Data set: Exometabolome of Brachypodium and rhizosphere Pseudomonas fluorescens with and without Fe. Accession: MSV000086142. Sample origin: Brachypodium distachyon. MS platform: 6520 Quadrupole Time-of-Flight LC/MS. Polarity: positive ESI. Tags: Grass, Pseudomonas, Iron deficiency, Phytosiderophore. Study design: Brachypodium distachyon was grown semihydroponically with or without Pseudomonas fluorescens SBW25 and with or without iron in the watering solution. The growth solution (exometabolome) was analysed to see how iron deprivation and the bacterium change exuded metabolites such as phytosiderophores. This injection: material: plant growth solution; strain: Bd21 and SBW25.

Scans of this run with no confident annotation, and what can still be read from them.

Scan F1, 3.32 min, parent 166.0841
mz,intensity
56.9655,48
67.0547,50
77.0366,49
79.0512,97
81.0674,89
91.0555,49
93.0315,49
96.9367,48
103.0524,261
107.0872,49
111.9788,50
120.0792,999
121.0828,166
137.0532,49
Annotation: C9H12NO2+; most likely C9H11NO2 as [M+H]+. No structure assigned. Estimated probability 0.84.
Structure candidates for C9H11NO2 [M+H]+, most likely first: Phenylalanine, NC(Cc1ccccc1)C(=O)O 0.44; not listed 0.56
Assigned peaks: 67.0547 C5H7+ loss of C4H5NO2; 103.0524 C8H7+ loss of CH5NO2; 120.0792 C8H10N+ loss of CH2O2

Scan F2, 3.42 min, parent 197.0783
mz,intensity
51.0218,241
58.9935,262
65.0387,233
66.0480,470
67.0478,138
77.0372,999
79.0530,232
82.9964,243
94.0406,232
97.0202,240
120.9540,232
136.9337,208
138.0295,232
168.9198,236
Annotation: Ion formula probably C10H13O4+. A better scan would help confirm this. Estimated probability 0.83.
Assigned peaks: 51.0218 C4H3+; 65.0387 C5H5+; 77.0372 C6H5+; 79.0530 C6H7+; 94.0406 C6H6O+•; 138.0295 C7H6O3+•

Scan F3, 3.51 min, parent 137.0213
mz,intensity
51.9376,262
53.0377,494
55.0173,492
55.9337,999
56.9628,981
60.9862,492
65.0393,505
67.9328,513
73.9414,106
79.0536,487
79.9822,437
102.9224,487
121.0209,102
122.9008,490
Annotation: Ion formula probably C7H5O3+. A better scan would help confirm this. Some main peaks are unassigned, so the spectrum may be mixed.

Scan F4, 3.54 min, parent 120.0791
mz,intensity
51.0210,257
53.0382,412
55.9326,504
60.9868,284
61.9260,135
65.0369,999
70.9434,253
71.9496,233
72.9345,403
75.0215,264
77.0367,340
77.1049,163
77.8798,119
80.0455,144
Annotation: Ion formula probably C8H10N+. A better scan would help confirm this. Some main peaks are unassigned, so the spectrum may be mixed.

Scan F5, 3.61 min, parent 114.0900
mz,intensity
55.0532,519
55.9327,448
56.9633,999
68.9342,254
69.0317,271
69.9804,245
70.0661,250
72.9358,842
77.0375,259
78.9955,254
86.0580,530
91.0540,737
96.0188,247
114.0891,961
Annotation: Ion formula probably C6H12NO+. Some main peaks are unassigned, so the spectrum may be mixed.

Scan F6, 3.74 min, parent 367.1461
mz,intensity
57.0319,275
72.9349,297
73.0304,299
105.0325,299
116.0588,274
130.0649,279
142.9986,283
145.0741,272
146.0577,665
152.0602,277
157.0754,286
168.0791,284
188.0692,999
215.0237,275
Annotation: Ion formula probably C17H23N2O7+. Estimated probability 0.63.
Assigned peaks: 105.0325 C7H5O+; 130.0649 C9H8N+; 145.0741 C9H9N2+; 146.0577 C9H8NO+; 152.0602 C12H8+•; 157.0754 C10H9N2+; 168.0791 C12H10N+; 188.0692 C11H10NO2+

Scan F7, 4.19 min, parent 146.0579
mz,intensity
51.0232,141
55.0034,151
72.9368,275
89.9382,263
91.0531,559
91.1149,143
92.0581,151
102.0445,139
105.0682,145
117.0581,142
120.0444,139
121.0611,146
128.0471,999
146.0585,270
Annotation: Composition C9H8NO+; not identified further. A better scan would help confirm this.

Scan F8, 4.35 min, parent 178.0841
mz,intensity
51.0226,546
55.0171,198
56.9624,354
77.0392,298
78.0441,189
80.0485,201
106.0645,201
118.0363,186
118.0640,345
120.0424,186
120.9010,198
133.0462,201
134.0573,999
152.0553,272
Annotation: Ion formula probably C10H12NO2+. A better scan would help confirm this. Some main peaks are unassigned, so the spectrum may be mixed.
